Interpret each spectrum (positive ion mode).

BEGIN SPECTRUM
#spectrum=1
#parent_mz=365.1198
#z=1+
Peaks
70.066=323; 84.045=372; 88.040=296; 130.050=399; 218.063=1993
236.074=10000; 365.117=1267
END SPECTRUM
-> No confident match or formula. RT 757 s.

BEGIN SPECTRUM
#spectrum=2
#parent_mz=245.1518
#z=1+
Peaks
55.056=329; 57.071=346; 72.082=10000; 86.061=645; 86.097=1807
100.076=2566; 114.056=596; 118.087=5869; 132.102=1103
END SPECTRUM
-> Fragments with one fitting formula: 118.087 C5H12NO2+, 114.056 C5H8NO2+, 86.097 C5H12N+, 86.061 C4H8NO+, 72.082 C4H10N+. RT 750 s.

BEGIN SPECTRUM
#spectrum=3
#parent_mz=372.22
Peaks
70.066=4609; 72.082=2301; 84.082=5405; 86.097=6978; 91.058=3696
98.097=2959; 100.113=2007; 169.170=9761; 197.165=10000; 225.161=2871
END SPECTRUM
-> Fragments with one fitting formula: 169.170 C10H21N2+, 100.113 C6H14N+, 98.097 C6H12N+, 86.097 C5H12N+, 84.082 C5H10N+, 72.082 C4H10N+, 70.066 C4H8N+. RT 748 s.

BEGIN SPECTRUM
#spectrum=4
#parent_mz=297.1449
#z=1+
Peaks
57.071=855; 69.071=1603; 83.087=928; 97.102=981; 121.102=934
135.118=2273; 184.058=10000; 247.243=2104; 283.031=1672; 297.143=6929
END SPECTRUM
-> Fragments with one fitting formula: 135.118 C10H15+, 121.102 C9H13+, 97.102 C7H13+, 83.087 C6H11+, 69.071 C5H9+, 57.071 C4H9+. RT 747 s.

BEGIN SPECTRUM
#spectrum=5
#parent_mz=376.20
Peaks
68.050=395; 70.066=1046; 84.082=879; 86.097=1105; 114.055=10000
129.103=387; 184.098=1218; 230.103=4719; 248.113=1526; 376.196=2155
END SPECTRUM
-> Fragments with one fitting formula: 86.097 C5H12N+, 84.082 C5H10N+, 70.066 C4H8N+. RT 770 s.

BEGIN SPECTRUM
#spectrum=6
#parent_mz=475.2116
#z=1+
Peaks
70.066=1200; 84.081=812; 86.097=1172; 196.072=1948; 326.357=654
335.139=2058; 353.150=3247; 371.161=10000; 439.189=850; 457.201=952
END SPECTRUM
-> Fragments with one fitting formula: 86.097 C5H12N+, 84.081 C5H10N+, 70.066 C4H8N+. RT 735 s.

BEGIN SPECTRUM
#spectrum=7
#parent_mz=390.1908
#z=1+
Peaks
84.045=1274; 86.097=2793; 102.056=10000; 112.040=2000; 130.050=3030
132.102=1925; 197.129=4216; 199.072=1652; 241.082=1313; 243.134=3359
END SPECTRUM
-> Fragments with one fitting formula: 102.056 C4H8NO2+, 86.097 C5H12N+, 84.045 C4H6NO+. RT 755 s.

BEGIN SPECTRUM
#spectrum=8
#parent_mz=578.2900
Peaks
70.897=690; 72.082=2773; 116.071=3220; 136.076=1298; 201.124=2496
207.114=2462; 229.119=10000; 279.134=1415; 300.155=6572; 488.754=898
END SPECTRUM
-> Fragments with one fitting formula: 116.071 C5H10NO2+, 72.082 C4H10N+. RT 740 s.

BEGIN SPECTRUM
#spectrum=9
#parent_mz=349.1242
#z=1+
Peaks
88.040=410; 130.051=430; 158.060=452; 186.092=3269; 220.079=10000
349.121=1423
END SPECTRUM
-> Unknown. RT 774 s.

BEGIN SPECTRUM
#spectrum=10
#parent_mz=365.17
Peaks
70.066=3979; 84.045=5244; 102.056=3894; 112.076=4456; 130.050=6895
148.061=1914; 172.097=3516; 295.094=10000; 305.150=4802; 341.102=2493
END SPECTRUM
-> Fragments with one fitting formula: 102.056 C4H8NO2+, 84.045 C4H6NO+, 70.066 C4H8N+. RT 745 s.

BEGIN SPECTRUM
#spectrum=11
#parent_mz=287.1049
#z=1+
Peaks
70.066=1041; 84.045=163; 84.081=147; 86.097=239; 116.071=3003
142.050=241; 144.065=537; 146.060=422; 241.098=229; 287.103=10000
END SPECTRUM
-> Fragments with one fitting formula: 116.071 C5H10NO2+, 86.097 C5H12N+, 84.045 C4H6NO+, 70.066 C4H8N+. RT 774 s.

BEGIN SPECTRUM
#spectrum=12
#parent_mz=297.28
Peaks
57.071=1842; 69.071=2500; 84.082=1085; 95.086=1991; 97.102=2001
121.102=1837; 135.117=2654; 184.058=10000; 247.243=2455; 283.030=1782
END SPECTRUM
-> Fragments with one fitting formula: 97.102 C7H13+, 95.086 C7H11+, 84.082 C5H10N+, 69.071 C5H9+, 57.071 C4H9+. RT 748 s.

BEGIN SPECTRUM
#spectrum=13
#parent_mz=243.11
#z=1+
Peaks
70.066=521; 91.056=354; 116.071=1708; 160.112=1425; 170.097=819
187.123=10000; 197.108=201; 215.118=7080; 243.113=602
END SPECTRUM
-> Fragments with one fitting formula: 116.071 C5H10NO2+, 70.066 C4H8N+. RT 776 s.

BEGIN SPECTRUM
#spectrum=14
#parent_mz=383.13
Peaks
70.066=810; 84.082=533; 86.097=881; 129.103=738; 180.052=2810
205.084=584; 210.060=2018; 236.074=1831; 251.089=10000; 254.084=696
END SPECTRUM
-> Fragments with one fitting formula: 86.097 C5H12N+, 84.082 C5H10N+, 70.066 C4H8N+. RT 736 s.

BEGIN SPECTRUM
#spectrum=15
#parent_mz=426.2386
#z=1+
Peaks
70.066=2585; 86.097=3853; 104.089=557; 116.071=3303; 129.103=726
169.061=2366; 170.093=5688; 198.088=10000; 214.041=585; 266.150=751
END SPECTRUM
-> Fragments with one fitting formula: 116.071 C5H10NO2+, 86.097 C5H12N+, 70.066 C4H8N+. RT 763 s.

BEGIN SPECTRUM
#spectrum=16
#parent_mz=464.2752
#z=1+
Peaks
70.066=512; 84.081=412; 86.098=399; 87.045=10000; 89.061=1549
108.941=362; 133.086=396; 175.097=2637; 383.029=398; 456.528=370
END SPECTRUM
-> Fragments with one fitting formula: 89.061 C4H9O2+, 87.045 C4H7O2+, 70.066 C4H8N+. RT 741 s.

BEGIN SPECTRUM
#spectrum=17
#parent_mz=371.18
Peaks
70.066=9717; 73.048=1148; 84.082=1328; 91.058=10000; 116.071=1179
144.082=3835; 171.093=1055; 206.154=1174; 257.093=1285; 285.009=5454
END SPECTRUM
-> Fragments with one fitting formula: 144.082 C10H10N+, 116.071 C5H10NO2+, 84.082 C5H10N+, 70.066 C4H8N+. RT 753 s.

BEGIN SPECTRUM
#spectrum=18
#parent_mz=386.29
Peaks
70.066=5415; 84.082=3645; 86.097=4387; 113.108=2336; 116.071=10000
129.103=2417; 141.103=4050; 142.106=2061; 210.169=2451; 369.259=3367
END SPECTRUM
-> Ion formula probably C19H37N4O4+. What was isolated is the M+1 isotope of that ion. Confidence 0.70. RT 738 s.

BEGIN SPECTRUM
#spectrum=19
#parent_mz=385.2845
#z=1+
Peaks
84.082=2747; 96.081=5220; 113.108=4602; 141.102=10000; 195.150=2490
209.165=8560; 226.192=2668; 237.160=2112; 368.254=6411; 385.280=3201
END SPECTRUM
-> Fragments with one fitting formula: 113.108 C6H13N2+, 96.081 C6H10N+, 84.082 C5H10N+. RT 734 s.

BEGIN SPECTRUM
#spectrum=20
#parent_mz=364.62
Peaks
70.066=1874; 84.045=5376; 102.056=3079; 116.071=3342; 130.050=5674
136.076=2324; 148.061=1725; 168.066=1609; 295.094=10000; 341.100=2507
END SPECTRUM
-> Fragments with one fitting formula: 116.071 C5H10NO2+, 102.056 C4H8NO2+, 84.045 C4H6NO+, 70.066 C4H8N+. RT 745 s.

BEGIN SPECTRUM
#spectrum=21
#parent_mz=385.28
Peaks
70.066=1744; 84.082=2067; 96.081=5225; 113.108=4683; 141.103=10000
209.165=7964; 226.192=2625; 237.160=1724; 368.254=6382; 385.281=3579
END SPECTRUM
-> Fragments with one fitting formula: 113.108 C6H13N2+, 96.081 C6H10N+, 84.082 C5H10N+, 70.066 C4H8N+. RT 739 s.

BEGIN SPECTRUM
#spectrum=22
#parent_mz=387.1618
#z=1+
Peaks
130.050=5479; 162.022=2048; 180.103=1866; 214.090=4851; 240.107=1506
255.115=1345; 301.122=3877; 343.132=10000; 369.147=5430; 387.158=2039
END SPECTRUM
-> No annotation. RT 761 s.

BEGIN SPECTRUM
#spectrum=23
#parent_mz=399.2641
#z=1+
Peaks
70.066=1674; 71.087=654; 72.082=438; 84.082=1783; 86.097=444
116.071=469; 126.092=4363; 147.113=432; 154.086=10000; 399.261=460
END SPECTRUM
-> Fragments with one fitting formula: 84.082 C5H10N+, 71.087 C5H11+, 70.066 C4H8N+. RT 753 s.

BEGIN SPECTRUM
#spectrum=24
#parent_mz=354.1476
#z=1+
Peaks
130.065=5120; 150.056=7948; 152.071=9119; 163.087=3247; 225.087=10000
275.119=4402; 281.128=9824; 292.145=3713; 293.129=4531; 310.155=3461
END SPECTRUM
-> Unknown. RT 773 s.

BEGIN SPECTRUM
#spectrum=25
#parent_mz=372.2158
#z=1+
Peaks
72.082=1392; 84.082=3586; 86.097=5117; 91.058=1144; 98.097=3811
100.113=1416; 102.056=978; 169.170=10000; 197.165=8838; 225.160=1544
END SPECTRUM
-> Fragments with one fitting formula: 169.170 C10H21N2+, 102.056 C4H8NO2+, 100.113 C6H14N+, 98.097 C6H12N+, 86.097 C5H12N+, 84.082 C5H10N+, 72.082 C4H10N+. RT 758 s.

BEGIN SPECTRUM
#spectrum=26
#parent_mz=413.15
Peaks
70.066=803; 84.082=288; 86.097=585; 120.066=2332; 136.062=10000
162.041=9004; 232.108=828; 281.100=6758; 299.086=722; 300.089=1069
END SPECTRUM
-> Likely metal adduct ion. Confidence 0.58. RT 758 s.

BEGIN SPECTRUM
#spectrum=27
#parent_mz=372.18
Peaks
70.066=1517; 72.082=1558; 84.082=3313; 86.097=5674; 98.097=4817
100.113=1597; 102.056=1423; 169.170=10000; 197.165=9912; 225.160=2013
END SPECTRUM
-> Fragments with one fitting formula: 169.170 C10H21N2+, 102.056 C4H8NO2+, 100.113 C6H14N+, 98.097 C6H12N+, 86.097 C5H12N+, 84.082 C5H10N+, 72.082 C4H10N+, 70.066 C4H8N+. RT 759 s.

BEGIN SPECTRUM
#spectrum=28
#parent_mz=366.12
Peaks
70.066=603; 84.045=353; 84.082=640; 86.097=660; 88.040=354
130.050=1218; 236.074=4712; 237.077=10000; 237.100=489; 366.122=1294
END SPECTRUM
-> Fragments with one fitting formula: 86.097 C5H12N+, 84.082 C5H10N+, 70.066 C4H8N+. RT 773 s.

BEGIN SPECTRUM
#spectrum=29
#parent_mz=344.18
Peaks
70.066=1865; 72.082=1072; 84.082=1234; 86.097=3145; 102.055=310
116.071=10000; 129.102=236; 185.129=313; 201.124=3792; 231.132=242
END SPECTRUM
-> Fragments with one fitting formula: 116.071 C5H10NO2+, 86.097 C5H12N+, 84.082 C5H10N+, 72.082 C4H10N+, 70.066 C4H8N+. RT 741 s.

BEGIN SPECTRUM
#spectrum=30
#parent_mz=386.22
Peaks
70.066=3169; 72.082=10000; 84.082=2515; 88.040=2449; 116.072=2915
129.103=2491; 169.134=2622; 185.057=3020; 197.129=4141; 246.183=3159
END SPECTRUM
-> Fragments with one fitting formula: 116.072 C5H10NO2+, 88.040 C3H6NO2+, 84.082 C5H10N+, 72.082 C4H10N+, 70.066 C4H8N+. RT 766 s.

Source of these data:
Species: Streptomyces coelicolor
Acquired on: Diones UltiMate 3000
Preparation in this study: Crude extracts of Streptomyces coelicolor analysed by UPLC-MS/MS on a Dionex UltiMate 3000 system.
Project: Streptomyces data August 2019
